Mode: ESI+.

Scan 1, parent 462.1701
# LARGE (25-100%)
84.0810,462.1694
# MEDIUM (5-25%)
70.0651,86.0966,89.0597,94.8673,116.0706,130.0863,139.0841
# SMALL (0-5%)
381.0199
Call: Low-mass fragments fit 130.0863 C6H12NO2+, 116.0706 C5H10NO2+, 89.0597 C4H9O2+, 86.0966 C5H12N+, 84.0810 C5H10N+, 70.0651 C4H8N+. Commonly read as 89.0597 (polyethylene glycol unit), 86.0966 (leucine or isoleucine immonium), 84.0810 (lysine or pipecolate immonium), though other structures fit. Observed at 2.6 min.

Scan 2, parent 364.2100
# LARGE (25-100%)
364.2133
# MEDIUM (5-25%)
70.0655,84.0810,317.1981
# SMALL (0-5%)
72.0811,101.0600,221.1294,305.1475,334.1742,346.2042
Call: Low-mass fragments fit 101.0600 C5H9O2+, 84.0810 C5H10N+, 72.0811 C4H10N+, 70.0655 C4H8N+. Commonly read as 84.0810 (lysine or pipecolate immonium), 70.0655 (proline immonium), though other structures fit. Tentative formulas, best first: C20H30NO5+ 0.43. Observed at 2.6 min.

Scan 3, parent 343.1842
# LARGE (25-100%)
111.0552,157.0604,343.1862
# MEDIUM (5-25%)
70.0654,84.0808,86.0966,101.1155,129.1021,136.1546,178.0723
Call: Low-mass fragments fit 157.0604 C6H9N2O3+, 129.1021 C6H13N2O+, 111.0552 C5H7N2O+, 86.0966 C5H12N+, 84.0808 C5H10N+, 70.0654 C4H8N+. Commonly read as 86.0966 (leucine or isoleucine immonium), 84.0808 (lysine or pipecolate immonium), 70.0654 (proline immonium), though other structures fit. Observed at 2.1 min.

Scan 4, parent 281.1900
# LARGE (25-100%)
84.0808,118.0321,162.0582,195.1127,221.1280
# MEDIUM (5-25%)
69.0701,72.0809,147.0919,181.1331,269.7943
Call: Low-mass fragments fit 72.0809 C4H10N+, 69.0701 C5H9+. Observed at 2.1 min.

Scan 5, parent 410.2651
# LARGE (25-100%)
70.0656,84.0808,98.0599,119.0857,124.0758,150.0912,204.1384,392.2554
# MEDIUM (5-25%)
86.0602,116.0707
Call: Neutral losses: H2O to 392.2554. Tentative formulas, best first: C21H36N3O5+ 0.81. Top candidate: [M+H]+ of C21H35N3O5. Under C21H36N3O5+: assigned ions: 392.2554 C21H34N3O4+, 204.1384 C13H18NO+, 150.0912 C9H12NO+, 124.0758 C7H10NO+, 119.0857 C9H11+, 116.0707 C5H10NO2+, 98.0599 C5H8NO+, 86.0602 C4H8NO+, 84.0808 C5H10N+, 70.0656 C4H8N+. Observed at 2.4 min.

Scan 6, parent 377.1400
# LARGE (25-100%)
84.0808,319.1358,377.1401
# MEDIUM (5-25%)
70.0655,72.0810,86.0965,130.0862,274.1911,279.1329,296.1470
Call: Low-mass fragments fit 130.0862 C6H12NO2+, 86.0965 C5H12N+, 84.0808 C5H10N+, 72.0810 C4H10N+, 70.0655 C4H8N+. Commonly read as 86.0965 (leucine or isoleucine immonium), 84.0808 (lysine or pipecolate immonium), 70.0655 (proline immonium), though other structures fit. Observed at 2.3 min.

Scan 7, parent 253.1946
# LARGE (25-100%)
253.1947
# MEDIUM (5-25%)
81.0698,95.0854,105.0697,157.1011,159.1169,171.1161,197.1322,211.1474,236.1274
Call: Neutral losses: C3H6 to 211.1474, C4H8 to 197.1322. Low-mass fragments fit 171.1161 C13H15+, 159.1169 C12H15+, 157.1011 C12H13+, 105.0697 C8H9+, 95.0854 C7H11+, 81.0698 C6H9+. Observed at 3.5 min.

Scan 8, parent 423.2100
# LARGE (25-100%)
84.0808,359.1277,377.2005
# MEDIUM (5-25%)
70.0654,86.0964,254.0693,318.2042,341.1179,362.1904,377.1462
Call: Low-mass fragments fit 86.0964 C5H12N+, 84.0808 C5H10N+, 70.0654 C4H8N+. Commonly read as 84.0808 (lysine or pipecolate immonium), 70.0654 (proline immonium), though other structures fit. Observed at 3.2 min.

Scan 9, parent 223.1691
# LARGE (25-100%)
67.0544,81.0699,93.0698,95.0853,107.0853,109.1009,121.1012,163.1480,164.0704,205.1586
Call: Neutral losses: H2O to 205.1586, C2H4O2 to 163.1480. Low-mass fragments fit 163.1480 C12H19+, 121.1012 C9H13+, 109.1009 C8H13+, 107.0853 C8H11+, 95.0853 C7H11+, 93.0698 C7H9+, 81.0699 C6H9+, 67.0544 C5H7+. Observed at 3.5 min.

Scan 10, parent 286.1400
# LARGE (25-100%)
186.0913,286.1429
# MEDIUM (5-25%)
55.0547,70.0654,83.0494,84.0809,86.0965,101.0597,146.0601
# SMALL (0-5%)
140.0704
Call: Low-mass fragments fit 140.0704 C7H10NO2+, 101.0597 C5H9O2+, 86.0965 C5H12N+, 84.0809 C5H10N+, 83.0494 C5H7O+, 70.0654 C4H8N+, 55.0547 C4H7+. Commonly read as 86.0965 (leucine or isoleucine immonium), 84.0809 (lysine or pipecolate immonium), though other structures fit. Observed at 2.2 min.

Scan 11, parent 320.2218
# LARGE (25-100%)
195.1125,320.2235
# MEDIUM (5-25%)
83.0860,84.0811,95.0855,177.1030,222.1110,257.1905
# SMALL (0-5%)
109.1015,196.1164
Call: Low-mass fragments fit 109.1015 C8H13+, 95.0855 C7H11+, 84.0811 C5H10N+, 83.0860 C6H11+. Commonly read as 84.0811 (lysine or pipecolate immonium), though other structures fit. Observed at 3.0 min.

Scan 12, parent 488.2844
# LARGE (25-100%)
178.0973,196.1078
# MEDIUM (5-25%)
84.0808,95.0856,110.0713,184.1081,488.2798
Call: Low-mass fragments fit 110.0713 C5H8N3+, 95.0856 C7H11+, 84.0808 C5H10N+. Observed at 3.7 min.

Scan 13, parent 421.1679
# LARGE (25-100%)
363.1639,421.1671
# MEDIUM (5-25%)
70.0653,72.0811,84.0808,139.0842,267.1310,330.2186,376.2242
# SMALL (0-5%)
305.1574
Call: Low-mass fragments fit 84.0808 C5H10N+, 72.0811 C4H10N+, 70.0653 C4H8N+. Commonly read as 84.0808 (lysine or pipecolate immonium), 70.0653 (proline immonium), though other structures fit. Observed at 2.5 min.

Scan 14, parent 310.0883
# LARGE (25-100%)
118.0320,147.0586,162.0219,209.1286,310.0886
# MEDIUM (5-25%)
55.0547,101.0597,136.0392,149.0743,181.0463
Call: C10H20N3O4S2+; most likely C10H19N3O4S2 as [M+H]+. No structure assigned. Confidence 0.77. Observed at 2.3 min.
Annotated peaks: 310.0886 precursor; 181.0463 C5H13N2OS2+; 162.0219 C5H8NO3S+; 149.0743 C5H13N2OS+; 147.0586 C5H11N2OS+; 136.0392 C7H6NO2+; 118.0320 C4H8NOS+; 101.0597 C5H9O2+; 55.0547 C4H7+
Candidates for C10H19N3O4S2 [M+H]+, with the chance of each: CC(=O)NC(CSSCCNC(=O)CCN)C(=O)O (in silico) 0.13; none of these 0.87

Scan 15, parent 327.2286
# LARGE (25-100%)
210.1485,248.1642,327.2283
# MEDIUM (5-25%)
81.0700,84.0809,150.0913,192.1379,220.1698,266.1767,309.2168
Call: Ion formula probably C17H31N2O4+. Confidence 0.69. Observed at 3.1 min.
Annotated peaks: 327.2283 precursor; 309.2168 C17H29N2O3+ (H2O lost); 248.1642 C15H22NO2+ (C2H9NO2 lost); 220.1698 C14H22NO+; 210.1485 C12H20NO2+; 192.1379 C12H18NO+; 150.0913 C9H12NO+; 84.0809 C5H10N+; 81.0700 C6H9+

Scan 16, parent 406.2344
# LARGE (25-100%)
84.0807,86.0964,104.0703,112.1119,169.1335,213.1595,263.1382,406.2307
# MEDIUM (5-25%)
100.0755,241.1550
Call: Low-mass fragments fit 169.1335 C9H17N2O+, 112.1119 C7H14N+, 104.0703 C4H10NO2+, 100.0755 C5H10NO+, 86.0964 C5H12N+, 84.0807 C5H10N+. Commonly read as 86.0964 (leucine or isoleucine immonium), 84.0807 (lysine or pipecolate immonium), though other structures fit. Observed at 3.2 min.

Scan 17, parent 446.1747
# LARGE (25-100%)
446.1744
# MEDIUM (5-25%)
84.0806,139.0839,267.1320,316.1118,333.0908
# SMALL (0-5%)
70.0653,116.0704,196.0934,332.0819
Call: Low-mass fragments fit 116.0704 C5H10NO2+, 84.0806 C5H10N+, 70.0653 C4H8N+. Commonly read as 84.0806 (lysine or pipecolate immonium), though other structures fit. Observed at 3.1 min.

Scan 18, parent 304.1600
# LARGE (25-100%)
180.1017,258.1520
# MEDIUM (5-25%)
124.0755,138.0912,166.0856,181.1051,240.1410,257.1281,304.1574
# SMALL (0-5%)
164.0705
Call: Unknown. Observed at 3.3 min.

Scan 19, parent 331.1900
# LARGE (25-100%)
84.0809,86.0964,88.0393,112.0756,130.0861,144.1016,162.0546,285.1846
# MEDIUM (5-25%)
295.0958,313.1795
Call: Neutral losses: H2O to 313.1795, CH2O2 to 285.1846. Low-mass fragments fit 144.1016 C7H14NO2+, 130.0861 C6H12NO2+, 112.0756 C6H10NO+, 88.0393 C3H6NO2+, 86.0964 C5H12N+, 84.0809 C5H10N+. Commonly read as 86.0964 (leucine or isoleucine immonium), 84.0809 (lysine or pipecolate immonium), though other structures fit. Observed at 3.4 min.

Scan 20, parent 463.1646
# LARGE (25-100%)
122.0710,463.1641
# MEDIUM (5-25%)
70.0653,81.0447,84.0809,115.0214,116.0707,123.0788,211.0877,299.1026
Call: Low-mass fragments fit 122.0710 C6H8N3+, 116.0707 C5H10NO2+, 84.0809 C5H10N+, 81.0447 C4H5N2+, 70.0653 C4H8N+. Commonly read as 70.0653 (proline immonium), though other structures fit. Tentative formulas, best first: C21H27N4O6S+ 0.16. Observed at 2.2 min.

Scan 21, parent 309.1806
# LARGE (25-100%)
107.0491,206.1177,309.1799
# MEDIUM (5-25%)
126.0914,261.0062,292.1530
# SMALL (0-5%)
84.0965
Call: Ion formula probably C16H25N2O4+. A better scan would help confirm this. Confidence 0.86. Observed at 1.8 min.
Annotated peaks: 309.1799 precursor; 292.1530 C16H22NO4+ (NH3 lost); 206.1177 C12H16NO2+; 126.0914 C7H12NO+; 107.0491 C7H7O+
Candidates for C16H24N2O4 [M+H]+, with the chance of each: NCCCN(CCCC(=O)O)C(=O)CCc1ccc(O)cc1 (in silico) 0.12; none of these 0.88

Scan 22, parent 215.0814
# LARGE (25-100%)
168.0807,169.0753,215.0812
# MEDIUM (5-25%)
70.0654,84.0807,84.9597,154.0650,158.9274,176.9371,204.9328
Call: Ion formula probably C12H11N2O2+. Confidence 0.60. Observed at 1.9 min.
Annotated peaks: 215.0812 precursor; 169.0753 C11H9N2+ (CH2O2 lost); 154.0650 C11H8N+ (CH3NO2 lost)
Candidates for C12H10N2O2 [M+H]+, with the chance of each: 4,9-dihydro-3H-pyrido[3,4-b]indole-3-carboxylic acid, O=C(O)C1Cc2c([nH]c3ccccc23)C=N1 0.35; none of these 0.65

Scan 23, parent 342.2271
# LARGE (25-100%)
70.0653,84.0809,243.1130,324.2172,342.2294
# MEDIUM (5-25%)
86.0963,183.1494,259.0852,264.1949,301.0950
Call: Neutral losses: H2O to 324.2172. Tentative formulas, best first: C18H32NO5+ 0.93. Top candidate: [M+H]+ of C18H31NO5. Under C18H32NO5+: fragments: 324.2172 C18H30NO4+, 264.1949 C16H26NO2+, 86.0963 C5H12N+, 84.0809 C5H10N+, 70.0653 C4H8N+. Observed at 2.9 min.

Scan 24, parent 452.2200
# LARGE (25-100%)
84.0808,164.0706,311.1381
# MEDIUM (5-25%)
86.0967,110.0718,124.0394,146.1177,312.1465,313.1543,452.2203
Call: Low-mass fragments fit 146.1177 C7H16NO2+, 124.0394 C6H6NO2+, 86.0967 C5H12N+, 84.0808 C5H10N+. Commonly read as 84.0808 (lysine or pipecolate immonium), though other structures fit. Observed at 3.2 min.

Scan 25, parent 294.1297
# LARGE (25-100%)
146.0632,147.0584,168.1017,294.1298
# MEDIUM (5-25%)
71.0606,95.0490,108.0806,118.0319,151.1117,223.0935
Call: Low-mass fragments fit 151.1117 C10H15O+, 108.0806 C7H10N+, 95.0490 C6H7O+, 71.0606 C3H7N2+. Tentative formulas, best first: C11H24N3O2S2+ 0.46. Observed at 3.1 min.

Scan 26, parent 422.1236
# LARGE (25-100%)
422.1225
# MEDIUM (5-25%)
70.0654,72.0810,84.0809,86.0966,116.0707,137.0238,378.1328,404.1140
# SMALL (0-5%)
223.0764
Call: Neutral losses: H2O to 404.1140. Tentative formulas, best first: C18H25NNaO7S+ 0.76. Top candidate: [M+Na]+ of C18H25NO7S. Under C18H25NNaO7S+: fragment formulas: 404.1140 C18H23NNaO6S+, 378.1328 C17H25NNaO5S+, 223.0764 C10H16NaO2S+, 137.0238 C7H5O3+, 116.0707 C5H10NO2+, 86.0966 C5H12N+, 84.0809 C5H10N+, 72.0810 C4H10N+, 70.0654 C4H8N+. Observed at 2.4 min.

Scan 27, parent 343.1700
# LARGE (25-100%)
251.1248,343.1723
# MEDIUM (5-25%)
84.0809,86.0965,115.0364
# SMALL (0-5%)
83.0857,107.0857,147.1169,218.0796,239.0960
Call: Low-mass fragments fit 147.1169 C11H15+, 107.0857 C8H11+, 86.0965 C5H12N+, 84.0809 C5H10N+, 83.0857 C6H11+. Commonly read as 86.0965 (leucine or isoleucine immonium), 84.0809 (lysine or pipecolate immonium), though other structures fit. Observed at 3.2 min.

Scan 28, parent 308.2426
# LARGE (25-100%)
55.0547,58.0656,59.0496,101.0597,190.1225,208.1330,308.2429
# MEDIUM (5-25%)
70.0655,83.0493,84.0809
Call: Low-mass fragments fit 101.0597 C5H9O2+, 84.0809 C5H10N+, 83.0493 C5H7O+, 70.0655 C4H8N+, 59.0496 C3H7O+, 58.0656 C3H8N+, 55.0547 C4H7+. Commonly read as 84.0809 (lysine or pipecolate immonium), though other structures fit. Observed at 2.4 min.

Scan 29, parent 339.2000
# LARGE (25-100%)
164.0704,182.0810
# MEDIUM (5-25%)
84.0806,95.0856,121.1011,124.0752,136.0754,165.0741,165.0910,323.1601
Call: Low-mass fragments fit 165.0910 C10H13O2+, 136.0754 C8H10NO+, 124.0752 C7H10NO+, 121.1011 C9H13+, 95.0856 C7H11+, 84.0806 C5H10N+. Observed at 3.3 min.

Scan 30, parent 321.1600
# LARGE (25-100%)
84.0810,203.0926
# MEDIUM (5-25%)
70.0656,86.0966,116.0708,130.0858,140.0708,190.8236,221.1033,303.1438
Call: Low-mass fragments fit 140.0708 C7H10NO2+, 130.0858 C6H12NO2+, 116.0708 C5H10NO2+, 86.0966 C5H12N+, 84.0810 C5H10N+, 70.0656 C4H8N+. Commonly read as 84.0810 (lysine or pipecolate immonium), 70.0656 (proline immonium), though other structures fit. Observed at 2.2 min.

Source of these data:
Organism or sample type: Mus musculus
Mass spectrometer: Q Exactive
Latitude and longitude as deposited: 42.06 N, 87.67 W
Method: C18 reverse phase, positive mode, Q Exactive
Extract: methanol-water (1:1)
Treatment: BBS (control)
Material: stool
Sleep: ad libitum
Time: surgery
Strain: C57BL/6N
Dataset: ONR Primary - Stool
Keywords: sleep, GNPS, ONR, Stool, Metabolomics
Repository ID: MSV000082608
